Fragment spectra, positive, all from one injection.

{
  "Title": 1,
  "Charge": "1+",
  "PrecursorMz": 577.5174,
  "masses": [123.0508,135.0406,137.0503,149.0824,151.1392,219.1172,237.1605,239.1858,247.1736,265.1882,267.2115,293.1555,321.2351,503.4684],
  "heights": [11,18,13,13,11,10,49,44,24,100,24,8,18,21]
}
Composition C37H69O4+; not identified further. This scan alone may not settle the call. Much of the strong signal is not assigned to this ion. tR 16.8 min.

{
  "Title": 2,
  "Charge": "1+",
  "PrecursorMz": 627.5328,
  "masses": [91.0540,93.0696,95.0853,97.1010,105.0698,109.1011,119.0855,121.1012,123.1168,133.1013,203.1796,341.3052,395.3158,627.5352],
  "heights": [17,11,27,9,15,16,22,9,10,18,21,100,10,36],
  "label": ["C7H7+","C7H9+","C7H11+","C7H13+","C8H9+","C8H13+","C9H11+","C9H13+","C9H15+","C10H13+","C15H23+","C21H41O3+","C24H43O4+","C41H71O4+ precursor"]
}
Best ion formula, uncertain: C41H71O4+. tR 16.9 min.

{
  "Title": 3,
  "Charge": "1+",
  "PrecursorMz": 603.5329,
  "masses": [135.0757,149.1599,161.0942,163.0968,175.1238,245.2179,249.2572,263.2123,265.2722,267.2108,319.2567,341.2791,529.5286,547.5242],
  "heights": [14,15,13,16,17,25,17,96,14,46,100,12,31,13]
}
Best ion formula, uncertain: C39H71O4+. Much of the strong signal is not assigned to this ion. tR 17.2 min.

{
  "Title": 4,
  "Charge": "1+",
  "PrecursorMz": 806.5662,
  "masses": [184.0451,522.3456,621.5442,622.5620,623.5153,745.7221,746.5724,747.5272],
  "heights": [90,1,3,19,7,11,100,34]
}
Best ion formula, uncertain: C46H81NO8P+. This scan alone may not settle the call. tR 17.6 min.

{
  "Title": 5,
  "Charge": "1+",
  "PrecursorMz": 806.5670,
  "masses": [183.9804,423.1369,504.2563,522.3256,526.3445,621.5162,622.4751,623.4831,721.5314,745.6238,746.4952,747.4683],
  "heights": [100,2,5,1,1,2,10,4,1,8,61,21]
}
C46H81NO8P+; most likely C46H80NO8P as [M+H]+. No structure assigned. Likely class: Glycerophospholipids. This scan alone may not settle the call. tR 17.8 min.

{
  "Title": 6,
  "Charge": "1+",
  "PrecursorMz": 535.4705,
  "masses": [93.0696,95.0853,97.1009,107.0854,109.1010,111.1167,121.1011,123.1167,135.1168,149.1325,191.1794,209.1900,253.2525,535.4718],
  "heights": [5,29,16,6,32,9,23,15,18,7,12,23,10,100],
  "label": ["C7H9+","C7H11+","C7H13+","C8H11+","C8H13+","C8H15+","C9H13+","C9H15+","C10H15+","C11H17+","C14H23+","C14H25O+","C17H33O+","C34H63O4+ precursor"]
}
Best ion formula, uncertain: C34H63O4+. tR 17.8 min.

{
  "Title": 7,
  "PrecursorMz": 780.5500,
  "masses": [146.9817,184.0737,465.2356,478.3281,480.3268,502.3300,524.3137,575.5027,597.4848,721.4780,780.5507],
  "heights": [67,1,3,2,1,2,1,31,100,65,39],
  "label": ["C2H5NaO4P+","","","","","","","","","C39H71NaO8P+ loss of C3H9N","C42H80NNaO8P+ precursor"]
}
C42H80NNaO8P+; most likely C42H80NO8P as [M+Na]+. No structure assigned. tR 18.8 min.

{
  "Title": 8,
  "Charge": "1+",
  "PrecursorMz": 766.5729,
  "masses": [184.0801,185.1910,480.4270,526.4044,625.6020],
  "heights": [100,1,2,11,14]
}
Best ion formula, uncertain: C44H81NO7P+. This scan alone may not settle the call. tR 19.5 min.

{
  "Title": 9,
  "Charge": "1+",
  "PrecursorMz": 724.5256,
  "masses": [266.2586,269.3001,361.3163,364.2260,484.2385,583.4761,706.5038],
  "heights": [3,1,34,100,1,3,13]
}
Best ion formula, uncertain: C41H75NO7P+. This scan alone may not settle the call. tR 20.0 min.

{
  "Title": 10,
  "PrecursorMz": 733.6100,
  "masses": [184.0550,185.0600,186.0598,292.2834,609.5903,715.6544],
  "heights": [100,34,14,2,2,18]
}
Best ion formula, uncertain: C41H84N2O6P+. The selected precursor is its M+2 isotope peak. tR 20.3 min.

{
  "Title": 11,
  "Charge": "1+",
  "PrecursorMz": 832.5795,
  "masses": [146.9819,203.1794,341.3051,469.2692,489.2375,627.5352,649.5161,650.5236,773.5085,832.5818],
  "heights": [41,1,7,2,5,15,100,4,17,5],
  "label": ["C2H5NaO4P+","","C21H41O3+","","C25H39NaO6P+","","","","C43H75NaO8P+ loss of C3H9N","C46H84NNaO8P+ precursor"]
}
Tentatively the lipid PC 38:4 (C46H84NO8P, [M+Na]+). tR 20.6 min.

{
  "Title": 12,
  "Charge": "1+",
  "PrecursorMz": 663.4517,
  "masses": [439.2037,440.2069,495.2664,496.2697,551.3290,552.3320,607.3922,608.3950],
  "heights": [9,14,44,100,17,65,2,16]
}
[M+H]+ of C42H63O4P, probably Tris(2,4-di-tert-butylphenyl)phosphate, CC(C)(C)c1ccc(OP(=O)(Oc2ccc(C(C)(C)C)cc2C(C)(C)C)Oc2ccc(C(C)(C)C)cc2C(C)(C)C)c(C(C)(C)C)c1. tR 20.9 min.

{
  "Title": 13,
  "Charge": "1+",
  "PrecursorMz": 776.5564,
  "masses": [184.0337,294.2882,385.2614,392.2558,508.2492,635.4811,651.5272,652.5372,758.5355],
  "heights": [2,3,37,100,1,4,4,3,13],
  "label": ["","","C24H35NO3+•","","","","","",""]
}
C45H79NO7P+; most likely C45H78NO7P as [M+H]+. No structure assigned. This scan alone may not settle the call. tR 21.4 min.

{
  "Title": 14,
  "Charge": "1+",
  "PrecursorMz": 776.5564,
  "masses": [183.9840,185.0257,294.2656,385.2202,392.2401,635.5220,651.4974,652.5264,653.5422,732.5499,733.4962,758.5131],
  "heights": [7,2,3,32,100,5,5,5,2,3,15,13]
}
Composition C45H79NO7P+; not identified further. This scan alone may not settle the call. tR 21.5 min.

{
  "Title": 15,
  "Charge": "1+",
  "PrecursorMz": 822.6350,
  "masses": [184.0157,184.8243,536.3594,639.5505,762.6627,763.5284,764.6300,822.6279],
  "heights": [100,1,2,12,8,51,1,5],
  "label": ["C7H7NO3P+","","","","","","","C48H89NO7P+ precursor"]
}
C48H89NO7P+; most likely C48H88NO7P as [M+H]+. No structure assigned. This scan alone may not settle the call. tR 21.6 min.

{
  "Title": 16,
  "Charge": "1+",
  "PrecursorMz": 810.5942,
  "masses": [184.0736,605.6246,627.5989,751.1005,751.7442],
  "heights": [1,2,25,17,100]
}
Best ion formula, uncertain: C46H85NO8P+. This scan alone may not settle the call. Much of the strong signal is not assigned to this ion. tR 21.9 min.

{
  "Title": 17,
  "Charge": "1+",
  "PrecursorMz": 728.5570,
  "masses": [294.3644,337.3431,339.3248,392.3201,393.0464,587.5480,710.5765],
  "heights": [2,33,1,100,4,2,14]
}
Best ion formula, uncertain: C41H79NO7P+. tR 21.9 min.

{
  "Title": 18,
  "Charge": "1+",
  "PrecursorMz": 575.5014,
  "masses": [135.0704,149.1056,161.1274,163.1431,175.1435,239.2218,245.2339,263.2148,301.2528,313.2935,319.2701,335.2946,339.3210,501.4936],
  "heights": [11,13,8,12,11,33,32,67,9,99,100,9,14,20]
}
Composition C37H67O4+; not identified further. This scan alone may not settle the call. Much of the strong signal is not assigned to this ion. tR 22.2 min.

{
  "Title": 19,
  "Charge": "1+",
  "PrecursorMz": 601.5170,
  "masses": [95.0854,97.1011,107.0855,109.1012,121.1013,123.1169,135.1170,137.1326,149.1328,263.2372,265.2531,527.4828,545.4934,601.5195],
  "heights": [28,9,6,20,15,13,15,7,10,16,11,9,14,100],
  "label": ["C7H11+","C7H13+","C8H11+","C8H13+","C9H13+","C9H15+","C10H15+","C10H17+","C11H17+","C18H31O+","C18H33O+","C36H63O2+ loss of C3H6O2","C36H65O3+ loss of C3H4O","C39H69O4+ precursor"]
}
C39H69O4+; most likely C39H70O5 as [M+H-H2O]+. No structure assigned. tR 22.3 min.

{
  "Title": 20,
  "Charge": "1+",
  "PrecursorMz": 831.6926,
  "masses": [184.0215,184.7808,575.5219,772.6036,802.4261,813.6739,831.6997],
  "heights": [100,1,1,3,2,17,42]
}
Best ion formula, uncertain: C47H96N2O7P+. This scan alone may not settle the call. tR 22.5 min.

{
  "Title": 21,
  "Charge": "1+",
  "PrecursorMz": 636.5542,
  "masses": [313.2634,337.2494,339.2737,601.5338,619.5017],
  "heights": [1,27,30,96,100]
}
Reads as inorganic or metal-containing ion. tR 22.5 min.

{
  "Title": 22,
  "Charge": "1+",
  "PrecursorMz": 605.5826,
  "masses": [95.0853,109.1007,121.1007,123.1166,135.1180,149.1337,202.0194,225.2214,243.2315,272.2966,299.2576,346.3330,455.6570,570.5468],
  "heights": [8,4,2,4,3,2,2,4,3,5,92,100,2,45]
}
Precursor loses H2O + NH3 to 570.5468. By mass alone: 95.0853 C7H11+. tR 22.5 min.

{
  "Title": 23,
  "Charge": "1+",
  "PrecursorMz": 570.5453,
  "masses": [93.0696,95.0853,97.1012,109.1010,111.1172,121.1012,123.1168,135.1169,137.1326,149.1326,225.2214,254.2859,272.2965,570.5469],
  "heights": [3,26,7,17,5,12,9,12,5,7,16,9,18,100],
  "label": ["C7H9+","C7H11+","C7H13+","C8H13+","C8H15+","C9H13+","C9H15+","C10H15+","C10H17+","C11H17+","C15H29O+","","","C35H72NO4+ precursor"]
}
Best ion formula, uncertain: C35H72NO4+. This scan alone may not settle the call. tR 22.5 min.

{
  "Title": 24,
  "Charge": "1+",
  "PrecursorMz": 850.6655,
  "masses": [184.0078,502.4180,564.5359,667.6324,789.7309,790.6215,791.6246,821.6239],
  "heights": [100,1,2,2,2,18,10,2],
  "label": ["","","","","","C48H87O6P+•","",""]
}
Likely the lipid PC 42:3 (C50H94NO8P, [M+H-H2O]+). This scan alone may not settle the call. tR 23.0 min.

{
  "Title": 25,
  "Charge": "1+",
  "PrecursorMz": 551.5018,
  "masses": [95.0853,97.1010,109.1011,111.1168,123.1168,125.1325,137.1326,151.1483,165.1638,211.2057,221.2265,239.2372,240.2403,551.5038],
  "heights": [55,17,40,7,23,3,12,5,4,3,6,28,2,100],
  "label": ["C7H11+","C7H13+","C8H13+","C8H15+","C9H15+","C9H17+","C10H17+","C11H19+","C12H21+","C14H27O+","C16H29+","C16H31O+","","C35H67O4+ precursor"]
}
Composition C35H67O4+; not identified further. tR 23.0 min.

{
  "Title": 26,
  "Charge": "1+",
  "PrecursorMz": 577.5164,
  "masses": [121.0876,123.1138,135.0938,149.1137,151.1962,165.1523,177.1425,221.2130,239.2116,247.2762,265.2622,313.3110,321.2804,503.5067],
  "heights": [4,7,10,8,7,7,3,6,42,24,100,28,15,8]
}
Composition C37H69O4+; not identified further. This scan alone may not settle the call. Much of the strong signal is not assigned to this ion. tR 23.2 min.

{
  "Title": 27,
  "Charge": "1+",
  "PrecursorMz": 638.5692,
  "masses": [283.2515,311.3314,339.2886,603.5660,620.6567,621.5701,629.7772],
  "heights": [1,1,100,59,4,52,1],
  "label": ["","","C21H39O3+","","","",""]
}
Best ion formula, uncertain: C39H76NO5+. tR 23.2 min.

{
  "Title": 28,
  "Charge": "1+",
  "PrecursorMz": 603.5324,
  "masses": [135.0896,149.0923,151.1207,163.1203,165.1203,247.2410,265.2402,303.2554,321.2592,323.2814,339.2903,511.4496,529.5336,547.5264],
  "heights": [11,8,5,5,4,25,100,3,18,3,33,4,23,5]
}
Best ion formula, uncertain: C39H71O4+. tR 23.2 min.

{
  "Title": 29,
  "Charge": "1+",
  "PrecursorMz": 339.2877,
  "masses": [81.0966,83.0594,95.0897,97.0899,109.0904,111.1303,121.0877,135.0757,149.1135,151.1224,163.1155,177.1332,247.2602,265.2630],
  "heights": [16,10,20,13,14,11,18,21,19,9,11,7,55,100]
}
Composition C21H39O3+; not identified further. This scan alone may not settle the call. Much of the strong signal is not assigned to this ion. tR 23.3 min.

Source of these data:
Mass spectrometer: LTQ Velos ETD
Study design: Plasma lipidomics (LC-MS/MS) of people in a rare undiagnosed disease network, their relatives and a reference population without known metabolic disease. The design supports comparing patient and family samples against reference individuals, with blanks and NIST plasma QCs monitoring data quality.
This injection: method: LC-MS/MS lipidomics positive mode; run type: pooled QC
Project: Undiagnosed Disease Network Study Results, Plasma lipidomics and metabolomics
